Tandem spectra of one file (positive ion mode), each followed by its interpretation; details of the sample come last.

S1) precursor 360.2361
82.0654 27 C5H8N+
91.0542 30 C7H7+
93.0697 20 C7H9+
97.0111 11 C5H5S+
99.0260 10 C5H7S+
105.0701 19 C8H9+
117.0703 17 C9H9+
119.0858 11 C9H11+
131.0850 16 C10H11+
140.0527 30 C7H10NS+
145.1007 13 C11H13+
148.1122 11 C10H14N+
152.0527 37 C8H10NS+
166.0690 32 C9H12NS+
181.0927 15 C10H15NS+•
328.2100 41 C21H30NS+
358.3690 12
360.2366 100 precursor
Result: [M+H]+ of C22H33NOS; a weak lead is Curacin D, C=CCC(CCC=CC=CCCC=CC1CSC(C2CC2C)=N1)OC or something close to it. Retention 396 s.
Chance of each structure for C22H33NOS [M+H]+: Curacin D, C=CCC(CCC=CC=CCCC=CC1CSC(C2CC2C)=N1)OC, p=43% | C=CCC(CCC(C)=CC=CCCC=CC1CSC(C2CC2)=N1)OC, p=14% | C=CCC(O)CCC(C)=CC=CCCC=CC1CSC(C2CC2C)=N1, p=12% | none of these, p=31%

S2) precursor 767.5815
149.1317 3
175.1478 6 C13H19+
181.1236 3
189.1650 3
193.1191 4
195.1385 10 C12H19O2+
201.1661 4
215.1804 7 C16H23+
229.1942 5
243.2116 6 C18H27+
247.1729 4
261.1849 4 C17H25O2+
275.2003 4
321.2609 6
339.2693 11 C24H35O+
357.2805 100 C24H37O2+
358.2826 27
359.2831 4
Result: [M+H]+ of C48H78O7; a weak lead is CC(CCC(=O)OC1CCC2(C)C(CCC3C2CC(O)C2(C)C(C(C)CCC(=O)O)CCC32)C1)C1CCC2C3CCC4CC(O)CCC4(C)C3CC(O)C12C or something close to it. Class: Steroids and steroid derivatives. Retention 343 s.
Chance of each structure for C48H78O7 [M+H]+: CC(CCC(=O)OC1CCC2(C)C(C1)CC(O)C1C2CCC2(C)C(C(C)CCC(=O)O)CCC12)C1CCC2C3C(O)CC4CC(O)CCC4(C)C3CCC12C, p=12% | CC(CCC(=O)OC1CCC2(C)C(CCC3C2CC(O)C2(C)C(C(C)CCC(=O)O)CCC32)C1)C1CCC2C3CCC4CC(O)CCC4(C)C3CC(O)C12C, p=8% | CC(CCC(=O)O)C1CCC2C3C(O)CC4CC(OC(=O)CCC(C)C5CCC6C7CCC8CC(O)CCC8(C)C7CC(O)C56C)CCC4(C)C3CCC12C, p=3% | CC(CCC(=O)OC1CCC2(C)C(C1)CC(O)C1C2CCC2(C)C(C(C)CCC(=O)O)CCC12)C1CCC2C3CC(O)C4CC(O)CCC4(C)C3CCC12C, p=3% | CC(CCC(=O)OC1CC2CC(O)CCC2(C)C2CCC3(C)C(C(C)CCC(=O)O)CCC3C12)C1CCC2C3C(O)CC4CC(O)CCC4(C)C3CCC12C, p=3% | none of these, p=71%

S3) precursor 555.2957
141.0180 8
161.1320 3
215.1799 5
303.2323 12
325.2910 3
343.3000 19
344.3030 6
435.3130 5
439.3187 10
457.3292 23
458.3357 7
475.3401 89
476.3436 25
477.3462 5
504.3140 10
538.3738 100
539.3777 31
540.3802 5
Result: Ion C27H48NaO8S+, likely [M+Na]+ of C27H48O8S; structure open. Retention 330 s.

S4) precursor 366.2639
81.0694 12 C6H9+
85.0282 100 C4H5O2+
91.0540 18 C7H7+
93.0712 13
95.0850 15 C7H11+
107.0858 9 C8H11+
121.1034 7
131.0839 9
144.1024 33 C7H14NO2+
145.1005 11 C11H13+
149.0959 7 C10H13O+
157.0487 13
161.1331 12 C12H17+
163.1117 6 C11H15O+
163.1489 18 C12H19+
187.1487 10 C14H19+
263.1445 7
366.2638 48 precursor
Result: A weak lead: CAR 14:3, C21H35NO4, [M+H]+. Retention 314 s.

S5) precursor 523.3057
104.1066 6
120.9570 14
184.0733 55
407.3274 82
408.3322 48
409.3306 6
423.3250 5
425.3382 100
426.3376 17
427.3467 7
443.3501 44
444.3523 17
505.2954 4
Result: Mass differences fit SO3 to 443.3501. Low-mass fragments fit 104.1066 C5H14NO+. Retention 418 s.

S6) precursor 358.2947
95.0858 45 C7H11+
105.0698 40 C8H9+
107.0853 53 C8H11+
109.1011 39 C8H13+
119.0861 48 C9H11+
121.1015 59 C9H13+
133.1013 74 C10H13+
135.1169 86 C10H15+
147.1173 98 C11H15+
149.1324 55 C11H17+
159.1172 43 C12H15+
161.1325 100 C12H17+
163.1478 40 C12H19+
175.1481 70 C13H19+
187.1486 34 C14H19+
201.1646 62
215.1796 76
247.1693 36
Result: Ion formula C20H40NO4+; adduct and structure open. This scan alone may not settle the call. Retention 339 s.

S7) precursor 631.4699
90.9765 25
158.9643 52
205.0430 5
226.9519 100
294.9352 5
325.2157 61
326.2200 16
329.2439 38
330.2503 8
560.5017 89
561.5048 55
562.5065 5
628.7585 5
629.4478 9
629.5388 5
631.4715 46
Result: Ion formula probably C40H64NaO4+. Some main peaks are unassigned, so the spectrum may be mixed. Retention 665 s.

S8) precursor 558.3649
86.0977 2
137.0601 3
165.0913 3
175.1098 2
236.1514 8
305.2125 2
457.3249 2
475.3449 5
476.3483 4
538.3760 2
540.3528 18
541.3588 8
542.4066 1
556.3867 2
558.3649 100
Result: Mass differences fit H2O to 540.3528. Low-mass fragments fit 137.0601 C8H9O2+. Retention 307 s.

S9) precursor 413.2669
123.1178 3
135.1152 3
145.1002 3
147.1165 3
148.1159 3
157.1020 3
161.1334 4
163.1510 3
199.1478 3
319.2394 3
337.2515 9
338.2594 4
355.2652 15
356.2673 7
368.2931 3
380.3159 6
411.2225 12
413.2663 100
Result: Ion formula C24H38NaO4+; adduct and structure open. Retention 353 s.

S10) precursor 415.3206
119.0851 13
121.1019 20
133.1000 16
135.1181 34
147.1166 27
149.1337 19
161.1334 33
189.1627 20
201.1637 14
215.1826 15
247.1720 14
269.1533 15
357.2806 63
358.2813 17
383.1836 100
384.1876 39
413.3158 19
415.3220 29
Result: Ion formula C27H43O3+; adduct and structure open. Retention 369 s.

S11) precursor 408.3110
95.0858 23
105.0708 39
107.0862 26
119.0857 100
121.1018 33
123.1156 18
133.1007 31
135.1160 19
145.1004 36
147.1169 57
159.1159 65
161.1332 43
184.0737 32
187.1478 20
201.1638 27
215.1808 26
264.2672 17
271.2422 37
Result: Low-mass fragments fit 161.1332 C12H17+, 147.1169 C11H15+, 133.1007 C10H13+, 121.1018 C9H13+, 119.0857 C9H11+, 107.0862 C8H11+, 95.0858 C7H11+. Retention 508 s.

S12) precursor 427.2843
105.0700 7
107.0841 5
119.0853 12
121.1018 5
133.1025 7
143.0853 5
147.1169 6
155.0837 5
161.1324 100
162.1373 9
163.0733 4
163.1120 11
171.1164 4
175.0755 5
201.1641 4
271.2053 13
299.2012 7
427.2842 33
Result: Ranked ion formulas (unconfirmed): C27H39O4+ 0.64. Assuming C27H39O4+: assigned ions: 299.2012 C20H27O2+, 271.2053 C19H27O+, 201.1641 C15H21+, 175.0755 C11H11O2+, 171.1164 C13H15+, 163.1120 C11H15O+, 161.1324 C12H17+, 147.1169 C11H15+, 143.0853 C11H11+, 121.1018 C9H13+, 119.0853 C9H11+, 105.0700 C8H9+. Retention 435 s.

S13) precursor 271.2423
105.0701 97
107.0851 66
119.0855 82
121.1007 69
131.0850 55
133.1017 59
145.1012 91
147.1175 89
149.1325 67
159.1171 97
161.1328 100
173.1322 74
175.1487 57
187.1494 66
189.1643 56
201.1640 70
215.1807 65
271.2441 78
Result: Mass differences fit C4H8 to 215.1807. Ranked ion formulas (unconfirmed): C20H31+ 0.88. Assuming C20H31+: assigned ions: 201.1640 C15H21+, 189.1643 C14H21+, 175.1487 C13H19+, 173.1322 C13H17+, 161.1328 C12H17+, 159.1171 C12H15+, 149.1325 C11H17+, 147.1175 C11H15+, 145.1012 C11H13+, 133.1017 C10H13+, 131.0850 C10H11+, 121.1007 C9H13+, 119.0855 C9H11+, 107.0851 C8H11+, 105.0701 C8H9+. Retention 431 s.

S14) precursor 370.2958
111.1161 12 C8H15+
131.0861 12 C10H11+
133.1019 12 C10H13+
145.1018 26 C11H13+
147.1162 13 C11H15+
159.1166 23 C12H15+
167.1796 16 C12H23+
171.1174 12 C13H15+
185.1328 18 C14H17+
199.1479 27 C15H19+
213.1635 26
227.1804 22
239.1799 28 C18H23+
245.1528 12
254.2033 25 C19H26+•
355.2638 100
356.2653 12
370.2953 29 precursor
Result: Ion formula probably C21H40NO4+. Retention 334 s.

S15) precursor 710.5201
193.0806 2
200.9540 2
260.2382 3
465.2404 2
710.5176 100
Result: Ion formula C38H73NNaO9+; adduct and structure open. This ion alone may not settle the call. Retention 547 s.

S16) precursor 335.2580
109.0649 5 C7H9O+
122.0729 4
123.0805 6 C8H11O+
135.0805 4 C9H11O+
151.1117 100 C10H15O+
152.1150 12
333.2077 3
335.2565 12 precursor
Result: Ion formula probably C21H35O3+. This scan alone may not settle the call. Retention 462 s.

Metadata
Organism: Kyphosus
Acquired on: maXis
Preparation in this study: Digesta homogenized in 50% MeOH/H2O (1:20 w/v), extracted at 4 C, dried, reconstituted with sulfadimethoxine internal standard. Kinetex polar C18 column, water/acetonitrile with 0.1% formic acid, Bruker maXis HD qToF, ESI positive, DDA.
Gut section: midgut 2
Material: gut digesta
Extract: 50% MeOH/H2O
Method: polar C18, ESI positive, DDA, maXis HD
Title: Fishgut Samples from Kona June 2019
Repository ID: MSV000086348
